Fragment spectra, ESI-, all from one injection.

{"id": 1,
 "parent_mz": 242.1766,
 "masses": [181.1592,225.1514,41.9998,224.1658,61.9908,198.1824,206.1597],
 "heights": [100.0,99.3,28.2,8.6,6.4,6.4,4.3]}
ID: Ion C13H24NO3-, likely [M-H]- of C13H25NO3; structure open. Likely class: Fatty Acyls. A better scan would help confirm this. Retention 1.9 min.
Chance of each structure for C13H25NO3 [M-H]-: 13-amino-13-oxotridecanoic acid, NC(=O)CCCCCCCCCCCC(=O)O (in silico): 14%; other: 86%
Assigned peaks: 41.9998 CNO-; 181.1592 C12H21O-; 224.1658 C13H22NO2-

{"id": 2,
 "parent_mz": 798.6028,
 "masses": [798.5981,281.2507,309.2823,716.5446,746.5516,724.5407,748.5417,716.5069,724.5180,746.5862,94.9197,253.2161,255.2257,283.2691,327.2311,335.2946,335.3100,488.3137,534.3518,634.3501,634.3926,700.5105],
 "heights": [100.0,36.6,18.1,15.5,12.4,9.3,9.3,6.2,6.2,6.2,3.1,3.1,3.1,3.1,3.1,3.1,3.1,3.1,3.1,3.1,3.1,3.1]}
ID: Composition C45H85NO8P-; not identified further. Retention 1.9 min.

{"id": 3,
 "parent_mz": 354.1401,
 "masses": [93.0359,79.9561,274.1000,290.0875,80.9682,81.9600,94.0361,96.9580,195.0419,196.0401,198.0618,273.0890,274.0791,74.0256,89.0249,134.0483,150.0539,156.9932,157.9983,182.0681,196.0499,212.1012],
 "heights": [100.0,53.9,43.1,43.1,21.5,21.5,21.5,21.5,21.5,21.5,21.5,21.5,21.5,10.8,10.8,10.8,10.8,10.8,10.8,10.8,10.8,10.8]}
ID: Fragments with one fitting formula: 89.0249 C3H5O3-, 74.0256 C2H4NO2-. Retention 2.0 min.

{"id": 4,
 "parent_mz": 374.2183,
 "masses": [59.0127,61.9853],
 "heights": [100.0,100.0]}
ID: Tentative composition C18H32NO7-. The spectrum may be mixed. Retention 2.0 min.
Assigned peaks: 59.0127 C2H3O2-

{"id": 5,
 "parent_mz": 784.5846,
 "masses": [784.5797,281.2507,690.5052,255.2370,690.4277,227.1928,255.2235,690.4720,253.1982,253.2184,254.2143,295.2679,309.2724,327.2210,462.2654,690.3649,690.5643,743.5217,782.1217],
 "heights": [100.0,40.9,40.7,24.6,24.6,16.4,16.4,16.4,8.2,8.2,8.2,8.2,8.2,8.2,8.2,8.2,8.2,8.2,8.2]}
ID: Tentative composition C44H83NO8P-. Retention 2.0 min.

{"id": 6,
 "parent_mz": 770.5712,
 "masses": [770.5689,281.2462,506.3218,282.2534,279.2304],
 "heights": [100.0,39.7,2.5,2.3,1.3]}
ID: Tentative composition C43H81NO8P-. Retention 2.0 min.
Assigned peaks: 281.2462 C18H33O2-; 506.3218 C25H49NO7P-; 770.5689 C43H81NO8P- (precursor)

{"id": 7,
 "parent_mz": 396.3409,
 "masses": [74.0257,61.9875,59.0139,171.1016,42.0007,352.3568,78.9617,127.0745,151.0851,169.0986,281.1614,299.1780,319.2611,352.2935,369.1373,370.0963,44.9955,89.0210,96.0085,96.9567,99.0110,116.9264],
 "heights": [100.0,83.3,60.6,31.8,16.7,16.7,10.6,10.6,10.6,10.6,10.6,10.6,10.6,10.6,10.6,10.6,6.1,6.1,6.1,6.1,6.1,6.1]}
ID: Fragments with one fitting formula: 74.0257 C2H4NO2-, 59.0139 C2H3O2-. Retention 2.0 min.

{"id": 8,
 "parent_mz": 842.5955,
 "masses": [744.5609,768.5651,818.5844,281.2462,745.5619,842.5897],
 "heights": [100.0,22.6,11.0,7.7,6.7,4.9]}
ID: Tentative composition C46H85NO10P-. A better scan would help confirm this. Retention 2.0 min.

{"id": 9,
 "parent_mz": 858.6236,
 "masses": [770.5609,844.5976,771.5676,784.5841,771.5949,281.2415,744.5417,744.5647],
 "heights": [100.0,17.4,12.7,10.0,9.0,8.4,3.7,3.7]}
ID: A weak lead: PE 40:2, C45H86NO8P, [M+CH3COO]-. This ion alone may not settle the call. Retention 2.0 min.
Assigned peaks: 770.5609 C47H79O6P-•; 784.5841 C44H83NO8P-

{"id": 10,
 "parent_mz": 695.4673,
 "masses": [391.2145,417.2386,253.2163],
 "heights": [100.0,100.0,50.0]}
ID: Tentative composition C39H68O8P-. Likely class: Glycerophospholipids. Retention 2.0 min.
Assigned peaks: 253.2163 C16H29O2-; 417.2386 C21H38O6P-

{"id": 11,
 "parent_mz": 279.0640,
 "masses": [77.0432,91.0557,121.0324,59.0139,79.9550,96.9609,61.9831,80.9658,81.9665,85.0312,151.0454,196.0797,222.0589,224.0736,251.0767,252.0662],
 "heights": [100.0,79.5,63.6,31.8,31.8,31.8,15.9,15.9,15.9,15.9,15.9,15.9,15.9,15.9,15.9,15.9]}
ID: Fragments with one fitting formula: 91.0557 C7H7-, 59.0139 C2H3O2-. The spectrum may be mixed. Retention 2.1 min.

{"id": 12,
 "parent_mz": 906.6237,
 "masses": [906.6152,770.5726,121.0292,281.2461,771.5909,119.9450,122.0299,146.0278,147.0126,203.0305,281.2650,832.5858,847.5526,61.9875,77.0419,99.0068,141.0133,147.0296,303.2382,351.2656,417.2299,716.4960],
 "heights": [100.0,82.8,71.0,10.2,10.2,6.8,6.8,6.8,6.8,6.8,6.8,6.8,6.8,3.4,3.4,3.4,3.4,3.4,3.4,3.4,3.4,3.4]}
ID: Tentative composition C51H89NO10P-. Retention 2.1 min.
Assigned peaks: 121.0292 C7H5O2-; 281.2461 C18H33O2-; 351.2656 C18H40O4P-; 417.2299 C24H33O6-; 771.5909 C44H84O8P-; 832.5858 C48H83NO8P-; 847.5526 C48H80O10P-; 906.6152 C51H89NO10P- (precursor)

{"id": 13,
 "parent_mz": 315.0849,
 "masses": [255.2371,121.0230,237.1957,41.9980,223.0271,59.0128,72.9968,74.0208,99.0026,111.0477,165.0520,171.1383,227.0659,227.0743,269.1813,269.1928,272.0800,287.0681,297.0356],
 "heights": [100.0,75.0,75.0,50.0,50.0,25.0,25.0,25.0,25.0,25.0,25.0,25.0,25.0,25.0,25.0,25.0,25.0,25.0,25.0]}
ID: Neutral losses: HNCO to 272.0800. Fragments with one fitting formula: 59.0128 C2H3O2-. Retention 2.1 min.

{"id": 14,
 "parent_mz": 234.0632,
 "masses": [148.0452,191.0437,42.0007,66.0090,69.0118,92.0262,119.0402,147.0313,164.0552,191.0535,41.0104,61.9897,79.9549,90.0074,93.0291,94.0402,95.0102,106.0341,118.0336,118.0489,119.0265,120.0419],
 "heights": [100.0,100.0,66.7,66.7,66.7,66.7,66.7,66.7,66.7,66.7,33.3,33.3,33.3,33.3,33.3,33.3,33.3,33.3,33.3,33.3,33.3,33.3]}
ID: Tentative composition C9H8N5O3-. Retention 2.1 min.

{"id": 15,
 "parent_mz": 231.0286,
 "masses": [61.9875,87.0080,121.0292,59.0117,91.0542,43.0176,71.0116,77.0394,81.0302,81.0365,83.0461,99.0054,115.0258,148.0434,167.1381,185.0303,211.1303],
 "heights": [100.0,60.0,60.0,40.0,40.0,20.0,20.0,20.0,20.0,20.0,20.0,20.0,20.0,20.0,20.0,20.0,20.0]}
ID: Fragments with one fitting formula: 87.0080 C3H3O3-, 77.0394 C6H5-. Tentative formulas, best first: C7H8ClN4O3- 0.33. The spectrum may be mixed. Retention 2.1 min.

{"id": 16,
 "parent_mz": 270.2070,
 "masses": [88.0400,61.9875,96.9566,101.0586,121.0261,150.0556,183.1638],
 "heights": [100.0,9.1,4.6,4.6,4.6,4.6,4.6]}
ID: Tentative composition C15H28NO3-. A better scan would help confirm this. Retention 2.1 min.
Chance of each structure for C15H29NO3 [M-H]-: N-Dodecanoyl-N-methylglycine, CCCCCCCCCCCC(=O)N(C)CC(=O)O: 26%; 2-(dodecanoylamino)propanoic acid, CCCCCCCCCCCC(=O)NC(C)C(=O)O: 10%; other: 64%
Assigned peaks: 88.0400 C3H6NO2-

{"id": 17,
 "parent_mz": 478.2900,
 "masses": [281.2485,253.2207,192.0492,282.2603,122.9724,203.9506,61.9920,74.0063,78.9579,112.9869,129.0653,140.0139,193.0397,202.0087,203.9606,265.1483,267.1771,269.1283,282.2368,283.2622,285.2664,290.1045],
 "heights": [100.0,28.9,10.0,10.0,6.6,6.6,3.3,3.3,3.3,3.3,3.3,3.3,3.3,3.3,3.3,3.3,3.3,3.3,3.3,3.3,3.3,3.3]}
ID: A weak lead: LPE 18:1, C23H46NO7P, [M-H]-. A better scan would help confirm this. Retention 2.2 min.
Assigned peaks: 281.2485 C18H33O2-

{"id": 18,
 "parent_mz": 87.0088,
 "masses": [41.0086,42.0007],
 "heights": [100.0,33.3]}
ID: Composition C3H3O3-; not identified further. A better scan would help confirm this. Much of the strong signal is not assigned to this ion. Retention 2.2 min.

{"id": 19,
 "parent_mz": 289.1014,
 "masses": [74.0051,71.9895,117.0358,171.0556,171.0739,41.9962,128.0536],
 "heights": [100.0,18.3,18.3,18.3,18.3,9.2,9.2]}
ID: Composition C15H17N2O2S-; not identified further. A better scan would help confirm this. Retention 2.2 min.

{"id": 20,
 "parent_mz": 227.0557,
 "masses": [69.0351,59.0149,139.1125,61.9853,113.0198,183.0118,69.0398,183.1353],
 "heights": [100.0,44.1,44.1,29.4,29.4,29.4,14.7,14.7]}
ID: Tentative composition C10H11O6-. Much of the strong signal is not assigned to this ion. The spectrum may be mixed. Retention 2.2 min.

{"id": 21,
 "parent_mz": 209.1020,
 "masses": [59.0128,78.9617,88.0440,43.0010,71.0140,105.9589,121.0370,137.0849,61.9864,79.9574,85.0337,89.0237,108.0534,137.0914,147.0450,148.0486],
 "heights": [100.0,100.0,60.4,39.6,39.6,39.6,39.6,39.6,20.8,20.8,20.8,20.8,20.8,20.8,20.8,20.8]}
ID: Fragments with one fitting formula: 89.0237 C3H5O3-, 59.0128 C2H3O2-. Retention 2.2 min.

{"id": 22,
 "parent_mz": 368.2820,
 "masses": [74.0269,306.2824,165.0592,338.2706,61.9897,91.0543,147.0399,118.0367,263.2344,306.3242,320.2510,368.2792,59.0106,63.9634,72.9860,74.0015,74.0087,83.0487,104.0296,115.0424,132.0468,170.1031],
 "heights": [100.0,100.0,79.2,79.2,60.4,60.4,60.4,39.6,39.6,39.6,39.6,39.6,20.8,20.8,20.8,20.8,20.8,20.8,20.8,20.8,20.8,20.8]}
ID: Tentative composition C21H38NO4-. Much of the strong signal is not assigned to this ion. The spectrum may be mixed. Retention 2.3 min.

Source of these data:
Organism or sample type: Homo sapiens
Mass spectrometer: ABI Sciex 6600 TripleTOF
Strain: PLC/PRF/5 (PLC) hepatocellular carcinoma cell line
Genotype: wild type
Material: Cultured cells
Sample: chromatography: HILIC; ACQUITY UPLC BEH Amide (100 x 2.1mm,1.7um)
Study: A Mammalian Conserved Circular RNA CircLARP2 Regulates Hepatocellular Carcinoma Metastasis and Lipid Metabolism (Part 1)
